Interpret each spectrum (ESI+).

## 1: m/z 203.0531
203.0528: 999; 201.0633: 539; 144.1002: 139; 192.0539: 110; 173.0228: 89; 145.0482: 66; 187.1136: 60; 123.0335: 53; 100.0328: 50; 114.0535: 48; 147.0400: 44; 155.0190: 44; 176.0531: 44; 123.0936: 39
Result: Tentative composition C6H12NaO6+. May be an in-source fragment. Retention time: 0.3 min.

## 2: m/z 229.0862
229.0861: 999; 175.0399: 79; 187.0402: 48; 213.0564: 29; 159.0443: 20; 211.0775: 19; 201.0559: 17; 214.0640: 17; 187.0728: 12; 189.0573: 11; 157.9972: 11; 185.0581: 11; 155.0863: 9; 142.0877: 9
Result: Composition C14H13O3+; not identified further. Class: Coumarins and derivatives. A better scan would help confirm this. Estimated probability 0.98. Retention time: 0.3 min.
Annotated peaks: 155.0863 C12H11+ | 159.0443 C10H7O2+ | 175.0399 C10H7O3+ | 187.0402 C11H7O3+ | 229.0861 precursor
Possible structures (probability): Marmesin, CC(C)(O)C1Cc2cc3ccc(=O)oc3cc2O1 as [M+H-H2O]+ (23%) | angenomalin, C=C(C)C1Cc2c(ccc3ccc(=O)oc23)O1 as [M+H]+ (17%) | 2-prop-1-en-2-yl-2,3-dihydrofuro[2,3-g]chromen-6-one, C=C(C)C1Cc2cc3oc(=O)ccc3cc2O1 as [M+H]+ (16%) | none of these (44%)

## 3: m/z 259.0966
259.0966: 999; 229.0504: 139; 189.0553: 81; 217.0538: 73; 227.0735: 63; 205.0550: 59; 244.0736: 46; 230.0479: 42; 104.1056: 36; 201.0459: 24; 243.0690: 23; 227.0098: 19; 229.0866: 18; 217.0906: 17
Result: Composition C15H15O4+; not identified further. Retention time: 0.3 min.

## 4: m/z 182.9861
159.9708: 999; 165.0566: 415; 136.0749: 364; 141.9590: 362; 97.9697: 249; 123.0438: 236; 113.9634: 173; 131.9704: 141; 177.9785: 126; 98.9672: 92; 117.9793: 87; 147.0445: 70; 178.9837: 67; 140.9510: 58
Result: Likely inorganic or metal-containing ion. Estimated probability 0.80. Retention time: 0.4 min.

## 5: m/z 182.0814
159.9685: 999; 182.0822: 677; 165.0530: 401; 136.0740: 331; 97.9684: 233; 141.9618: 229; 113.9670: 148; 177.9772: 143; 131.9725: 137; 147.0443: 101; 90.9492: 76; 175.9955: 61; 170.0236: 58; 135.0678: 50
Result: Composition C9H12NO3+; not identified further. A better scan would help confirm this. Some main peaks are unassigned, so the spectrum may be mixed. Retention time: 0.4 min.

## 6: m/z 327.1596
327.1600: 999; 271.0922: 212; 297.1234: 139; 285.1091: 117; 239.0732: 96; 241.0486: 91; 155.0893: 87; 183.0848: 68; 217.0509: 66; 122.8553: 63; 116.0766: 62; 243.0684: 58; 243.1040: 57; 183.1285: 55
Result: Tentative composition C20H23O4+. Retention time: 0.4 min.

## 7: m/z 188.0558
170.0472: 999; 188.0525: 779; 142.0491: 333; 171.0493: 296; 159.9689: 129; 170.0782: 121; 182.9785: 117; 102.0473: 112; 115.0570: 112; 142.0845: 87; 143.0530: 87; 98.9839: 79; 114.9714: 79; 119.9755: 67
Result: Tentative composition C5H11NNaO5+. Retention time: 0.4 min.

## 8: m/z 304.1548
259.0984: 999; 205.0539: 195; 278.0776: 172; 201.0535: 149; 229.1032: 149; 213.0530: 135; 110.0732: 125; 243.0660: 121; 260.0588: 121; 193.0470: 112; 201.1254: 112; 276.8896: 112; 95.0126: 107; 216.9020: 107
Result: Tentative composition C17H22NO4+. Retention time: 0.5 min.

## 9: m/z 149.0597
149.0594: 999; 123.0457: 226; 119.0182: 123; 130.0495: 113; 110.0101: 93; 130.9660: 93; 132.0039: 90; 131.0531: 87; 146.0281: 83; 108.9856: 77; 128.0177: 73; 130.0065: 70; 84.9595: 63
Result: C9H9O2+; most likely C9H8O2 as [M+H]+. No structure assigned. Retention time: 0.6 min.

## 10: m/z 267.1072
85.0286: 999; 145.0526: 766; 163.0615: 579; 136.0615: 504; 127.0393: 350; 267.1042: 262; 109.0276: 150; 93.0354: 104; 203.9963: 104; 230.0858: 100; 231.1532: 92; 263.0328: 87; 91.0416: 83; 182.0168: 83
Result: Tentative composition C10H19O8+. A better scan would help confirm this. Retention time: 0.6 min.

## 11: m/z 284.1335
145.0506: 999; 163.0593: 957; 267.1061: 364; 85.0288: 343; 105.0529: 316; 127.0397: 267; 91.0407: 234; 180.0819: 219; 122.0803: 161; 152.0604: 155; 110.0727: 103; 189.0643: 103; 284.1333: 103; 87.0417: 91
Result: Tentative composition C10H22NO8+. Another ion of the same compound would help confirm this. Retention time: 0.6 min.

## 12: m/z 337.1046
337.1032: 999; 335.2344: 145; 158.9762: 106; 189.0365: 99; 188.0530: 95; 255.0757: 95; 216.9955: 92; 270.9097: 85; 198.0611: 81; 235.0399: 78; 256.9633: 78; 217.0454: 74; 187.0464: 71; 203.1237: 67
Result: Tentative composition C16H21N2O2S2+. A better scan would help confirm this. Retention time: 0.6 min.

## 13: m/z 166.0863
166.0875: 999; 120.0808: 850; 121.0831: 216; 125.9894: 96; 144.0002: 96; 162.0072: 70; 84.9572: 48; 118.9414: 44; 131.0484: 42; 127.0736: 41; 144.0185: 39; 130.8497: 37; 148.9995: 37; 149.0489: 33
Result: Likely Phenylalanine, NC(Cc1ccccc1)C(=O)O (C9H11NO2, [M+H]+). A better scan would help confirm this. Estimated probability 0.85. Retention time: 0.7 min.
Annotated peaks: 120.0808 C8H10N+ phenylalanine immonium | 131.0484 C9H7O+ | 166.0875 precursor
Possible structures for C9H11NO2 [M+H]+ (probability): Phenylalanine, NC(Cc1ccccc1)C(=O)O (85%) | none of these (15%)

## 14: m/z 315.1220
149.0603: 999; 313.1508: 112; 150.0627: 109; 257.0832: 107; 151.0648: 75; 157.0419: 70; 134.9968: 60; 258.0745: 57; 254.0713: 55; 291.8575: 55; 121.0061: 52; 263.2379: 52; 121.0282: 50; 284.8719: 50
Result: Tentative composition C18H19O5+. A better scan would help confirm this. Estimated probability 0.83. Retention time: 0.8 min.
Annotated peaks: 121.0282 C7H5O2+ | 149.0603 C9H9O2+
Possible structures for C18H18O5 [M+H]+ (probability): Diethylene glycol dibenzoate, O=C(OCCOCCOC(=O)c1ccccc1)c1ccccc1 (15%) | none of these (85%)

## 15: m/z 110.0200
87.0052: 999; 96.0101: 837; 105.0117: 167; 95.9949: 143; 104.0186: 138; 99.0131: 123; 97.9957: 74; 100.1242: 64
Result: Likely magnesium adduct ion: MgC2H4N3O+. A better scan would help confirm this. Estimated probability 0.90. Retention time: 0.8 min.

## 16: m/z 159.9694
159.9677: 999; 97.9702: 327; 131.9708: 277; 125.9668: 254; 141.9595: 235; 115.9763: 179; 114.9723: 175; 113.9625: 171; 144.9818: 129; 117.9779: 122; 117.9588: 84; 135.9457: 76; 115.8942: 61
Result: Likely inorganic or metal-containing ion. Estimated probability 0.65. Retention time: 0.8 min.

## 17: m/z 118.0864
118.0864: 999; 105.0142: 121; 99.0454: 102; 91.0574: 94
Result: Composition C5H12NO2+; not identified further. Retention time: 0.9 min.

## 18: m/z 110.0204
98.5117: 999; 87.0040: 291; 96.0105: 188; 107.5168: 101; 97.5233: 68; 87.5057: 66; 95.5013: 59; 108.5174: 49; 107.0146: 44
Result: Likely magnesium adduct ion: MgC2H4N3O+. A better scan would help confirm this. Estimated probability 0.90. Retention time: 0.9 min.

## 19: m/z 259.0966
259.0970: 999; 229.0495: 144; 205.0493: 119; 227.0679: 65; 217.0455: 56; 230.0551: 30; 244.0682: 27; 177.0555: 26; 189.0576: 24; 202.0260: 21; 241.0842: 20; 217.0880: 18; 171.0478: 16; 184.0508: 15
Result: C15H15O4+; most likely C15H14O4 as [M+H]+. No structure assigned. A better scan would help confirm this. Estimated probability 0.78. Retention time: 0.9 min.
Annotated peaks: 177.0555 C10H9O3+ | 202.0260 C11H6O4+• | 205.0493 C11H9O4+ | 229.0495 C13H9O4+ | 259.0970 precursor
Possible structures for C15H14O4 [M+H]+ (probability): Ptaeroxylin, CC1=CCc2c(cc3oc(C)cc(=O)c3c2O)OC1 (28%) | C=C(C)C1OC1c1cc2ccc(=O)oc2cc1OC (3%) | none of these (69%)

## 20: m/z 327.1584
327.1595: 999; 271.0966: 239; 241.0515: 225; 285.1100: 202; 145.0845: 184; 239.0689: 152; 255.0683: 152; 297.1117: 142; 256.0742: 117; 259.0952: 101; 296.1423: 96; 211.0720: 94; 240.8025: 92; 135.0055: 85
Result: Tentative composition C20H23O4+. A better scan would help confirm this. Retention time: 0.9 min.

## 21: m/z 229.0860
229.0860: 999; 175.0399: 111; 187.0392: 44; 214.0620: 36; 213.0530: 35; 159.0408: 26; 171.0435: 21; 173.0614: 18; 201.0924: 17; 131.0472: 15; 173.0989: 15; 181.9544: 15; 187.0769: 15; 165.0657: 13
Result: C14H13O3+; most likely C14H12O3 as [M+H]+. No structure assigned. A better scan would help confirm this. Estimated probability 0.80. Retention time: 1.0 min.
Annotated peaks: 171.0435 C11H7O2+ | 175.0399 C10H7O3+ | 187.0392 C11H7O3+ | 214.0620 C13H10O3+• | 229.0860 precursor
Possible structures for C14H12O3 [M+H]+ (probability): Seselin, CC1(C)C=Cc2c(ccc3ccc(=O)oc23)O1 (8%) | angenomalin, C=C(C)C1Cc2c(ccc3ccc(=O)oc23)O1 (7%) | none of these (85%)

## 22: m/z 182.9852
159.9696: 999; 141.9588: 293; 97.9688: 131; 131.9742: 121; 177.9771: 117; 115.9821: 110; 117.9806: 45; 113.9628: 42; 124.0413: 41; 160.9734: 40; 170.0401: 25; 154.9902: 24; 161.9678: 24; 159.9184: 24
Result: Likely inorganic or metal-containing ion. Estimated probability 0.80. Retention time: 1.0 min.

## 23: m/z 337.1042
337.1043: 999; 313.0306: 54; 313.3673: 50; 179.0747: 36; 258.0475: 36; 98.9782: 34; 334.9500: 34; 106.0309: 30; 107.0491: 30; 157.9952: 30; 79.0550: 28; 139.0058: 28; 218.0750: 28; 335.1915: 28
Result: Tentative composition C18H18NaO5+. Another ion of the same compound would help confirm this. Retention time: 1.2 min.

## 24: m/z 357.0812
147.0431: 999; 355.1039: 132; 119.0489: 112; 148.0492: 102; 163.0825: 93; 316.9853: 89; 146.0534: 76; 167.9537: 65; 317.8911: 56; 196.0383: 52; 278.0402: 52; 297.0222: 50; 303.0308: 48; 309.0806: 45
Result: Tentative composition C15H17O10+. Another ion of the same compound would help confirm this. Retention time: 1.2 min.

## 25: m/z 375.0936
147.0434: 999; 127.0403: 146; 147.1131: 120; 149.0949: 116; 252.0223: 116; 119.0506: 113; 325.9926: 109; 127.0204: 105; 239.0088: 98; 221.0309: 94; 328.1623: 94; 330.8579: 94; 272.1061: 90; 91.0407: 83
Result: C15H19O11+; most likely C15H18O11 as [M+H]+. No structure assigned. A better scan would help confirm this. Estimated probability 0.75. Retention time: 1.2 min.
Annotated peaks: 147.0434 C9H7O2+

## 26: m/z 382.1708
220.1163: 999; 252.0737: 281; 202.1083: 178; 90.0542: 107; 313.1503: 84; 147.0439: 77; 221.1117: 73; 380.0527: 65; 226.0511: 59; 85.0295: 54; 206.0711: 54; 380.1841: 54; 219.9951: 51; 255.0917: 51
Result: Composition C15H28NO10+; not identified further. A better scan would help confirm this. Retention time: 1.2 min.

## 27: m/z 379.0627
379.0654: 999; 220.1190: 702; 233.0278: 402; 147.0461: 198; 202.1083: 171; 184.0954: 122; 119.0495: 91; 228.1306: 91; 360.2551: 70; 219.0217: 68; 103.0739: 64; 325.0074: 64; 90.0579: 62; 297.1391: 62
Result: Tentative composition C15H16NaO10+. A better scan would help confirm this. Retention time: 1.3 min.

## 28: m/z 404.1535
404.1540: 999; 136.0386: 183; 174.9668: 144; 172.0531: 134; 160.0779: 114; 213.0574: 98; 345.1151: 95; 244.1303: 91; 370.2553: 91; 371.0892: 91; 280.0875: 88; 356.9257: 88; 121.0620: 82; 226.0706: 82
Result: Composition C15H27NNaO10+; not identified further. Another ion of the same compound would help confirm this. Retention time: 1.3 min.

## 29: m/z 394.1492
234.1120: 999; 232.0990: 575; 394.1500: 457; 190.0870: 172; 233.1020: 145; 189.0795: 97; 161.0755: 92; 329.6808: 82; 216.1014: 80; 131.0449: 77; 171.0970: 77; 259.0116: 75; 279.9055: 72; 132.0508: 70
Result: Tentative composition C19H24NO8+. A better scan would help confirm this. Estimated probability 0.80. Retention time: 1.3 min.
Annotated peaks: 190.0870 C11H12NO2+ | 216.1014 C13H14NO2+ | 234.1120 C13H16NO3+ | 394.1500 precursor

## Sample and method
Species: Citrus sinensis
MS platform: maXis 4G
Preparation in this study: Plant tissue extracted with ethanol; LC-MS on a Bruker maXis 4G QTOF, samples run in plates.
Genotype: rootstock: Swingle
Strain: Valencia
Hlb disease rating: 4
Material: Roots
Health: Sick
Title: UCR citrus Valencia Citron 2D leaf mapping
